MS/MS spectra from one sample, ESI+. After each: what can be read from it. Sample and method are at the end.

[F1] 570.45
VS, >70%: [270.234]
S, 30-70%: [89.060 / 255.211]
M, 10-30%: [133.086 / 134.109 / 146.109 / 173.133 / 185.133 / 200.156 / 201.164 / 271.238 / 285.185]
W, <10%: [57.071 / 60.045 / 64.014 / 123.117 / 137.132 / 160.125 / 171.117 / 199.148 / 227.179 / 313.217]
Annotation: Fragments with one fitting formula: 173.133 C13H17+, 171.117 C13H15+, 137.132 C10H17+, 133.086 C6H13O3+, 123.117 C9H15+, 89.060 C4H9O2+. Often a marker: 89.060 (polyethylene glycol unit); isomers are possible. Retention time: 9.1 min.

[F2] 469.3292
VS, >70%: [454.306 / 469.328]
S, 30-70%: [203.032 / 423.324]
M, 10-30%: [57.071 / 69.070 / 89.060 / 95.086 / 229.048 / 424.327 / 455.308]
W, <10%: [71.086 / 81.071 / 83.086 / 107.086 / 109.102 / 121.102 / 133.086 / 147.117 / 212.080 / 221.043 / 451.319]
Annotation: Fragments with one fitting formula: 109.102 C8H13+, 107.086 C8H11+, 95.086 C7H11+, 89.060 C4H9O2+, 83.086 C6H11+, 81.071 C6H9+, 71.086 C5H11+, 69.070 C5H9+. Often a marker: 89.060 (polyethylene glycol unit); isomers are possible. Retention time: 8.5 min.

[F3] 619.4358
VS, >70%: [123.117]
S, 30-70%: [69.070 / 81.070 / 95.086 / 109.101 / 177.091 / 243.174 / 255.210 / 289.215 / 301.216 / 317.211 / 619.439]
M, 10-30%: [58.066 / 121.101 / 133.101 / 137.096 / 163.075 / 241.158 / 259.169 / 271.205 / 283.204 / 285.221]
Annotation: Fragments with one fitting formula: 137.096 C9H13O+, 133.101 C10H13+, 123.117 C9H15+, 109.101 C8H13+, 95.086 C7H11+, 81.070 C6H9+, 69.070 C5H9+, 58.066 C3H8N+. Retention time: 9.2 min.

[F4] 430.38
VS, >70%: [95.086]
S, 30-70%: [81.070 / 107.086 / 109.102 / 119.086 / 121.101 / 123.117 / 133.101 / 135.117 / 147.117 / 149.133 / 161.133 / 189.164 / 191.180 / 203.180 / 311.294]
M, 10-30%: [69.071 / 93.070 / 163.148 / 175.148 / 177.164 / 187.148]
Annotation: Fragments with one fitting formula: 149.133 C11H17+, 147.117 C11H15+, 135.117 C10H15+, 133.101 C10H13+, 109.102 C8H13+, 107.086 C8H11+, 95.086 C7H11+, 81.070 C6H9+. Retention time: 7.5 min.

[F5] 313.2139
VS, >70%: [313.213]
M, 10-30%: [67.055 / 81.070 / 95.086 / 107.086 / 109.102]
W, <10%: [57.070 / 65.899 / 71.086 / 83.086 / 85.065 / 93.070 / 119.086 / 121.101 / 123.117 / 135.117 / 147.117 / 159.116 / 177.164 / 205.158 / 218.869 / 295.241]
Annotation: Fragments with one fitting formula: 109.102 C8H13+, 107.086 C8H11+, 95.086 C7H11+, 93.070 C7H9+, 81.070 C6H9+, 71.086 C5H11+, 67.055 C5H7+, 57.070 C4H9+. Retention time: 5.9 min.

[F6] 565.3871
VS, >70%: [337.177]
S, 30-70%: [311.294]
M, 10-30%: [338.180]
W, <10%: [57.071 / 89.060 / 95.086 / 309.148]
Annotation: Not annotated. Retention time: 8.5 min.

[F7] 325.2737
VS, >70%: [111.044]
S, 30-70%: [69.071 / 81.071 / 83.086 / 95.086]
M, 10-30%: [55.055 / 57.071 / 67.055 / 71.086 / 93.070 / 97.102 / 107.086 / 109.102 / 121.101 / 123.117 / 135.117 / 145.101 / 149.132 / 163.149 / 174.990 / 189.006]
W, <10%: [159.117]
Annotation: Fragments with one fitting formula: 123.117 C9H15+, 111.044 C6H7O2+, 109.102 C8H13+, 107.086 C8H11+, 97.102 C7H13+, 95.086 C7H11+, 83.086 C6H11+, 81.071 C6H9+. Retention time: 7.5 min.

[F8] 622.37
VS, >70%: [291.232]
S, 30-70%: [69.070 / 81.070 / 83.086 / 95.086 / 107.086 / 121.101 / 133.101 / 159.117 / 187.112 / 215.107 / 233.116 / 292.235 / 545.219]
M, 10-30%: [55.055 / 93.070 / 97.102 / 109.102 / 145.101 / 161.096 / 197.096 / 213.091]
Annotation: Fragments with one fitting formula: 159.117 C12H15+, 145.101 C11H13+, 133.101 C10H13+, 109.102 C8H13+, 107.086 C8H11+, 95.086 C7H11+, 81.070 C6H9+, 69.070 C5H9+. Retention time: 6.6 min.

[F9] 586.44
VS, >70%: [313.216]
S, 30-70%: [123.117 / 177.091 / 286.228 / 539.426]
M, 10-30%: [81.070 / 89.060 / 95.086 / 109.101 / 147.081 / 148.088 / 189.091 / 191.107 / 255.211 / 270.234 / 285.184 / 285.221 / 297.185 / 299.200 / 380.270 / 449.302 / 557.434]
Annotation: Fragments with one fitting formula: 123.117 C9H15+, 109.101 C8H13+, 95.086 C7H11+, 89.060 C4H9O2+, 81.070 C6H9+. Often a marker: 89.060 (polyethylene glycol unit); isomers are possible. Retention time: 9.1 min.

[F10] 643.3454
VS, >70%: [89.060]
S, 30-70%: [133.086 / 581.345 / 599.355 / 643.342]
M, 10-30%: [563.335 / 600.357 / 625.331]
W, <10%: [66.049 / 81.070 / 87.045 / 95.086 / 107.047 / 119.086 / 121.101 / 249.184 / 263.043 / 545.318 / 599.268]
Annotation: Fragments with one fitting formula: 133.086 C6H13O3+, 89.060 C4H9O2+. Often a marker: 133.086 (polyethylene glycol unit), 89.060 (polyethylene glycol unit); isomers are possible. Retention time: 6.6 min.

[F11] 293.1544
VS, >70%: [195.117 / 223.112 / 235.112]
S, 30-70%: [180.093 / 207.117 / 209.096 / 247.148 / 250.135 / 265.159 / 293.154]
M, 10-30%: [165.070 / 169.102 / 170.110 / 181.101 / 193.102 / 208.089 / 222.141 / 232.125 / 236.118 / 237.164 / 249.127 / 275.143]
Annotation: Fragments with one fitting formula: 169.102 C13H13+. Retention time: 8.1 min.

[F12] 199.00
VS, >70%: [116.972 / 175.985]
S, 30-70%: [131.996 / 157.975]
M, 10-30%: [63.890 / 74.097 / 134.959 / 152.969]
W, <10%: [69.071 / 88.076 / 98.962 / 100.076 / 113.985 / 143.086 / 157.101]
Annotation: Likely inorganic or metal-containing ion. Estimated probability 0.80. Retention time: 6.6 min.

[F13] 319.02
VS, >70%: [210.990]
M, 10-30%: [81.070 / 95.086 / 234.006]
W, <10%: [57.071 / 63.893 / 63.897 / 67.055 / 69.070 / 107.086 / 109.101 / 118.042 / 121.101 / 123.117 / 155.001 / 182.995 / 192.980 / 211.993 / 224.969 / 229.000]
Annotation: Fragments with one fitting formula: 109.101 C8H13+, 95.086 C7H11+, 81.070 C6H9+. Retention time: 7.7 min.

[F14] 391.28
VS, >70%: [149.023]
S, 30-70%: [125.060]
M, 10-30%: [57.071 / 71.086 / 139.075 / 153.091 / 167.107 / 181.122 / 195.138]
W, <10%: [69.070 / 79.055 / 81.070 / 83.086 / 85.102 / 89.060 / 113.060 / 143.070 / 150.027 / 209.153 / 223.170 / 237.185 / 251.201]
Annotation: Fragments with one fitting formula: 143.070 C7H11O3+, 125.060 C7H9O2+, 89.060 C4H9O2+, 85.102 C6H13+, 83.086 C6H11+, 81.070 C6H9+, 71.086 C5H11+, 69.070 C5H9+. Retention time: 9.0 min.

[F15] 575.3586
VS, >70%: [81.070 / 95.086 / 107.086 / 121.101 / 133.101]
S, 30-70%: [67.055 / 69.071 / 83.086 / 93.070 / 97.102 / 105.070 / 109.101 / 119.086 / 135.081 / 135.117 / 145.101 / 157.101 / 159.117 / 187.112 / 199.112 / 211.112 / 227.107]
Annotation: Fragments with one fitting formula: 133.101 C10H13+, 119.086 C9H11+, 109.101 C8H13+, 107.086 C8H11+, 95.086 C7H11+, 93.070 C7H9+, 83.086 C6H11+, 81.070 C6H9+. Retention time: 7.7 min.

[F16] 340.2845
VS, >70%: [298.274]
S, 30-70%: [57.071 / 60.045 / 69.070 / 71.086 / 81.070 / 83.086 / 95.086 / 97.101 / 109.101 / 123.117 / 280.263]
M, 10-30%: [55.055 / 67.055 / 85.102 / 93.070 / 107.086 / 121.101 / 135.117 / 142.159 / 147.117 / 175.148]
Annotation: Fragments with one fitting formula: 109.101 C8H13+, 97.101 C7H13+, 95.086 C7H11+, 83.086 C6H11+, 81.070 C6H9+, 71.086 C5H11+, 69.070 C5H9+, 60.045 C2H6NO+. Retention time: 6.8 min.

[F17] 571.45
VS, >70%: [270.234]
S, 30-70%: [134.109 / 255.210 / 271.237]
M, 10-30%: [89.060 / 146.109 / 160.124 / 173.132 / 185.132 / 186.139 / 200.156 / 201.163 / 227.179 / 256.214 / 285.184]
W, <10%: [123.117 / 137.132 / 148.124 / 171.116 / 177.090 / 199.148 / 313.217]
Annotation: Fragments with one fitting formula: 173.132 C13H17+, 137.132 C10H17+, 123.117 C9H15+, 89.060 C4H9O2+. Often a marker: 89.060 (polyethylene glycol unit); isomers are possible. Retention time: 9.1 min.

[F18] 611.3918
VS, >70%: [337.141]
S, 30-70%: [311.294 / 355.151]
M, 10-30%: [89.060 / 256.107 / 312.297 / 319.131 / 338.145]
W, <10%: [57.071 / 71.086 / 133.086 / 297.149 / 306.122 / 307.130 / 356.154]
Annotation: Fragments with one fitting formula: 89.060 C4H9O2+. Retention time: 8.6 min.

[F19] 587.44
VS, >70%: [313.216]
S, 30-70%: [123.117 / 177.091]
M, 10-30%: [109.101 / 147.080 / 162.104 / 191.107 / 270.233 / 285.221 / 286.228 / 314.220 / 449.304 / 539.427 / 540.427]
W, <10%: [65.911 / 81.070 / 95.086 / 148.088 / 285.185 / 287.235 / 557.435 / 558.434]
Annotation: Fragments with one fitting formula: 123.117 C9H15+, 109.101 C8H13+, 95.086 C7H11+, 81.070 C6H9+. Retention time: 9.2 min.

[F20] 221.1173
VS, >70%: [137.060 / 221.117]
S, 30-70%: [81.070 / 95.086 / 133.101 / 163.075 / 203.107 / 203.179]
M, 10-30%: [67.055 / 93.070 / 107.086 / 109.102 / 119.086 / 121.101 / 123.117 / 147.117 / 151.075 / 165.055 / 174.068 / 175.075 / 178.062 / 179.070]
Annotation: Fragments with one fitting formula: 147.117 C11H15+, 133.101 C10H13+, 119.086 C9H11+, 109.102 C8H13+, 107.086 C8H11+, 95.086 C7H11+, 93.070 C7H9+, 81.070 C6H9+. Retention time: 6.8 min.

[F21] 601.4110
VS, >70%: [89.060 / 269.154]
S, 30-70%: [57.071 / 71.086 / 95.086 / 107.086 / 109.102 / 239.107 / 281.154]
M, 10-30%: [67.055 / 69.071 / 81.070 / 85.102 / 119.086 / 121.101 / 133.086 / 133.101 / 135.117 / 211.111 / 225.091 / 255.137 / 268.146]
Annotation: Fragments with one fitting formula: 133.101 C10H13+, 119.086 C9H11+, 109.102 C8H13+, 107.086 C8H11+, 95.086 C7H11+, 89.060 C4H9O2+, 85.102 C6H13+, 81.070 C6H9+. Often a marker: 89.060 (polyethylene glycol unit); isomers are possible. Retention time: 8.5 min.

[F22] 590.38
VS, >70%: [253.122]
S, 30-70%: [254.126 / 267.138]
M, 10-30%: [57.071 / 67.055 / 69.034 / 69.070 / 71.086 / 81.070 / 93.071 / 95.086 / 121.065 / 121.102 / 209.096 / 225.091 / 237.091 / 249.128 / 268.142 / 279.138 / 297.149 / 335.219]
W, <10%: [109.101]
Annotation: Fragments with one fitting formula: 121.065 C8H9O+, 109.101 C8H13+, 95.086 C7H11+, 93.071 C7H9+, 81.070 C6H9+, 71.086 C5H11+, 69.070 C5H9+, 67.055 C5H7+. Retention time: 8.5 min.

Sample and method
Source: Euphorbiaceae
Acquired on: Q-Exactive Plus
Preparation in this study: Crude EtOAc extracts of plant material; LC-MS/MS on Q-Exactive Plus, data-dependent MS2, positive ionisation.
Extract: ethyl acetate
Material: plant crude extract
Method: Q-Exactive Plus, ddMS2, positive mode
Setting: New Caledonia
Data set: New Caledonian Euphorbiaceae part2
